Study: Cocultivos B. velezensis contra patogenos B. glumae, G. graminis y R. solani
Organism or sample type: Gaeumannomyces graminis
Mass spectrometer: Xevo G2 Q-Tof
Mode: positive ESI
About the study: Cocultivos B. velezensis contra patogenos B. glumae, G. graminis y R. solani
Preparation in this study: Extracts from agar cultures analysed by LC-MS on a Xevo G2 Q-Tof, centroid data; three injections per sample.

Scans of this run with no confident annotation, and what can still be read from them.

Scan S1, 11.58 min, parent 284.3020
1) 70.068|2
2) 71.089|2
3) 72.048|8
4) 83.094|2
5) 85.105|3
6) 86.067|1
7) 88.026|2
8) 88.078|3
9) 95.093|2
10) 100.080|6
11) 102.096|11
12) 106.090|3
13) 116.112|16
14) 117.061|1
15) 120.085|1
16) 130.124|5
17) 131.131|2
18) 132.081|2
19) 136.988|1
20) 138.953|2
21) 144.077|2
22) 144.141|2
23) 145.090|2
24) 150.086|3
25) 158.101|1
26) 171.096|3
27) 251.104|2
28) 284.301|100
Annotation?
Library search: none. Formula: undetermined.

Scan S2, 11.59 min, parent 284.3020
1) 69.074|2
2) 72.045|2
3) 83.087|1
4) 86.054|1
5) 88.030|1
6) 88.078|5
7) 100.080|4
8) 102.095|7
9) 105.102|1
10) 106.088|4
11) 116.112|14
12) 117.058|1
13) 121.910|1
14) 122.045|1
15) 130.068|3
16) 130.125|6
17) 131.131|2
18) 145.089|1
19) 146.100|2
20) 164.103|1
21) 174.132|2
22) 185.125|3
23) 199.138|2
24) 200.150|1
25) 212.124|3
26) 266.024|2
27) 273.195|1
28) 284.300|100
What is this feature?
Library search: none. Formula: undetermined. Fragments with one fitting formula: 72.045 C3H6NO+.

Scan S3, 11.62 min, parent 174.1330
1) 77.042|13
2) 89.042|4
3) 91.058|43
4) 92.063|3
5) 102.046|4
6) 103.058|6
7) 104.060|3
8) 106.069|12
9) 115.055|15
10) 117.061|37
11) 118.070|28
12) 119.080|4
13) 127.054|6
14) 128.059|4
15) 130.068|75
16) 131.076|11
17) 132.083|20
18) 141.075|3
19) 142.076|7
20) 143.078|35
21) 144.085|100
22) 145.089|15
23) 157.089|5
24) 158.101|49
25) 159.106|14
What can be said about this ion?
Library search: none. Formula: undetermined. Losses from the precursor: C4H8 to 118.070, C5H8 to 106.069.

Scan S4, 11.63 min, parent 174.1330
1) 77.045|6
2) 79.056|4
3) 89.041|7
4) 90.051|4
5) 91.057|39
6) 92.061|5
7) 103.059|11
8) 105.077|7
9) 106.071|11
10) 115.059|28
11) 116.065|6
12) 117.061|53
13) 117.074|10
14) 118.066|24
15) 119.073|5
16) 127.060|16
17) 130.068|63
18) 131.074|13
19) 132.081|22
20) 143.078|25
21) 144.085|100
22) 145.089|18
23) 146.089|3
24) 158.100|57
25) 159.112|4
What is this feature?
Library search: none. Formula: undetermined. Losses from the precursor: C3H9N to 115.059, C5H8 to 106.071.

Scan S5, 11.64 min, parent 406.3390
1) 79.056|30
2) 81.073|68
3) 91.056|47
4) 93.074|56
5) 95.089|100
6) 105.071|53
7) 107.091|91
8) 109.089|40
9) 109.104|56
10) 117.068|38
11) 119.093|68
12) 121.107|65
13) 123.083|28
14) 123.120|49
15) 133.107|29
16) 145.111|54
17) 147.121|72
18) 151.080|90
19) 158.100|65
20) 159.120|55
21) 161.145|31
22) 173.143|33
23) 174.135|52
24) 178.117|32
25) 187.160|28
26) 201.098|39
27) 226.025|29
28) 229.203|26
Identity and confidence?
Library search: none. Formula: undetermined. Fragments with one fitting formula: 105.071 C8H9+.

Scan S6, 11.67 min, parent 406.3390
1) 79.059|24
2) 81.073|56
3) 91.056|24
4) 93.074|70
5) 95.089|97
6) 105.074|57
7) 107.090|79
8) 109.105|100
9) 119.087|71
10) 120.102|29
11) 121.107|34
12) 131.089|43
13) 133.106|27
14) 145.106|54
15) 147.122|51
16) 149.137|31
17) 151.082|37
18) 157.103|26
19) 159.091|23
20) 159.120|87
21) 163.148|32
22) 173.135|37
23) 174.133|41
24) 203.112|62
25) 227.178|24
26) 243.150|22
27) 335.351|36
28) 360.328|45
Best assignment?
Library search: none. Formula: undetermined. Fragments with one fitting formula: 157.103 C12H13+, 119.087 C9H11+.

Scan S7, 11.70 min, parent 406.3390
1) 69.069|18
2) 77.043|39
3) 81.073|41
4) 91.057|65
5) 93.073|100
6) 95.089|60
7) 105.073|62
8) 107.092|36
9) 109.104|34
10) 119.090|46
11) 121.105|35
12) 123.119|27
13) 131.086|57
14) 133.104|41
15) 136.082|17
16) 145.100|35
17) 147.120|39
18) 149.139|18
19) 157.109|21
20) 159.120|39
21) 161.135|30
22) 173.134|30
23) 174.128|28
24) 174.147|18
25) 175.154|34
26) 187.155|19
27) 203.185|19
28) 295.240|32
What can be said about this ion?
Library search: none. Formula: undetermined. Fragments with one fitting formula: 173.134 C13H17+, 157.109 C6H13N4O+, 131.086 C10H11+.

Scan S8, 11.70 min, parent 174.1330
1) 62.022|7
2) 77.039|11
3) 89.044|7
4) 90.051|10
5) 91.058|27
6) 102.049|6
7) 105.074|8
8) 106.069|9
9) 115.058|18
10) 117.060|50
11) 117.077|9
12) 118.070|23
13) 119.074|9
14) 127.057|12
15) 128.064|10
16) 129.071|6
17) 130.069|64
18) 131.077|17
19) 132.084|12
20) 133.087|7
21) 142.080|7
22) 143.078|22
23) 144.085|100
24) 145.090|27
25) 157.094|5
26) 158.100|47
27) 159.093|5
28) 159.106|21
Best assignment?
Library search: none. Formula: undetermined. Losses from the precursor: C3H6 to 132.084, C4H8 to 118.070, C3H9N to 115.058.

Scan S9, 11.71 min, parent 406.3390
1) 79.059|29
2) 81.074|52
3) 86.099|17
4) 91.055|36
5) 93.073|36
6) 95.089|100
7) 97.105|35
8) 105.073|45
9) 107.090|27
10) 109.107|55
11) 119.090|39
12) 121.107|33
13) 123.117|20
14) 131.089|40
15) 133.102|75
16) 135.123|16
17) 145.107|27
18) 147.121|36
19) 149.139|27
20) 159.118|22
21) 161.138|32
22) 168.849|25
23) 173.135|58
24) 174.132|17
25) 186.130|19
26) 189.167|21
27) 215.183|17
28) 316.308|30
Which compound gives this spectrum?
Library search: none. Formula: undetermined. Fragments with one fitting formula: 159.118 C12H15+, 133.102 C10H13+, 123.117 C9H15+, 91.055 C7H7+. Possible markers: 91.055 (benzyl or tropylium).

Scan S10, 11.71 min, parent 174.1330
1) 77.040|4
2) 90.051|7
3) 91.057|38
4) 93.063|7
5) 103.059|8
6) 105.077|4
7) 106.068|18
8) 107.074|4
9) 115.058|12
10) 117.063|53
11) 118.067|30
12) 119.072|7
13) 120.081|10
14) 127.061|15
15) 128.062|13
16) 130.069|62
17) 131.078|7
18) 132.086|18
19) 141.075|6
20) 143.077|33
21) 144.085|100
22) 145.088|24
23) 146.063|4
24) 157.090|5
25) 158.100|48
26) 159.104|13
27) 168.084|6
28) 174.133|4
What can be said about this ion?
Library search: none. Formula: undetermined. Losses from the precursor: C3H6 to 132.086.

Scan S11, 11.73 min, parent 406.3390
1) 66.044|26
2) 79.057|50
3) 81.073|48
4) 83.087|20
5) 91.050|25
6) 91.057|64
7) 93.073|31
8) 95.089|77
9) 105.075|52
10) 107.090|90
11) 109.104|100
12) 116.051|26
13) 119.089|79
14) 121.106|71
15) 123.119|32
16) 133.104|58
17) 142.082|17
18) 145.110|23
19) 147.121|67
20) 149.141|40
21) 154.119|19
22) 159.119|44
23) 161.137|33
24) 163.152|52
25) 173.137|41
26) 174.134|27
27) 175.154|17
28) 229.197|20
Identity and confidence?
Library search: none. Formula: undetermined. Fragments with one fitting formula: 149.141 C5H17N4O+, 83.087 C6H11+.

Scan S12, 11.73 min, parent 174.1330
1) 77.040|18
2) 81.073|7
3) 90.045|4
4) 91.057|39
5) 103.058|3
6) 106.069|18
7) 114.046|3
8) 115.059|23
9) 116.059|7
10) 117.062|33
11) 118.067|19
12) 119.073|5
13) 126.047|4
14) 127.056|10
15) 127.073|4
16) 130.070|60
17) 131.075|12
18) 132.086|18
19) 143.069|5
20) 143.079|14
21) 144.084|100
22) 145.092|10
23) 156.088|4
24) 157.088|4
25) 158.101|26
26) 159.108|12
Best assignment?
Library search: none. Formula: undetermined. Losses from the precursor: C3H6 to 132.086, C3H9N to 115.059, C5H8 to 106.069.

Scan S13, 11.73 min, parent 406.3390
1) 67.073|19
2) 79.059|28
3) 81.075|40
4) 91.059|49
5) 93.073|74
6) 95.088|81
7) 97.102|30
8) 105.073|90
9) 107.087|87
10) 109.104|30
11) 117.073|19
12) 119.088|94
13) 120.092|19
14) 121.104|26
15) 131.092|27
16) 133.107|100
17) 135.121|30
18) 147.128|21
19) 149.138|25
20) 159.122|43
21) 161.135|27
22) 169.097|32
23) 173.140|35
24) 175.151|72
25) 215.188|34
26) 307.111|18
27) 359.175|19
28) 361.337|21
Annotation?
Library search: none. Formula: undetermined. Fragments with one fitting formula: 173.140 C7H17N4O+, 107.087 C8H11+, 97.102 C7H13+.

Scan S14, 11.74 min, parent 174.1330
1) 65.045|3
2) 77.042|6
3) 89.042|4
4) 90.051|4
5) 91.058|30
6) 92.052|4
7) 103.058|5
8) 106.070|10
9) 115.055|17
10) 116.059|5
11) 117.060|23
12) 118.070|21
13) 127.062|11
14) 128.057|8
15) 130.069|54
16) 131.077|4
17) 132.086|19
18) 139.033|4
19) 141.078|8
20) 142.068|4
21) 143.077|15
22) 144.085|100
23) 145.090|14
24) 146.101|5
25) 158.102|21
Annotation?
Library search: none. Candidate ion formulas, none certain: C9H20NS+ (47% of fragment height). Losses from the precursor: C3H6 to 132.086, C4H8 to 118.070.

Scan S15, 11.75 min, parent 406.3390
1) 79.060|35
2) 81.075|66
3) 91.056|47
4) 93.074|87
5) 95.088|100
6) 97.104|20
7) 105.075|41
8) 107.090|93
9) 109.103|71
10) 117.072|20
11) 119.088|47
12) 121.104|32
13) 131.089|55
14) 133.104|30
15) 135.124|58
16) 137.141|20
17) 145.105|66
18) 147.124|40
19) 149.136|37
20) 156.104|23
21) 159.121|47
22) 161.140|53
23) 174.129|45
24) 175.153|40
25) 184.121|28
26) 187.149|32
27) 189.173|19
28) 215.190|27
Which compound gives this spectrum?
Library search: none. Formula: undetermined. Fragments with one fitting formula: 174.129 C12H16N+.
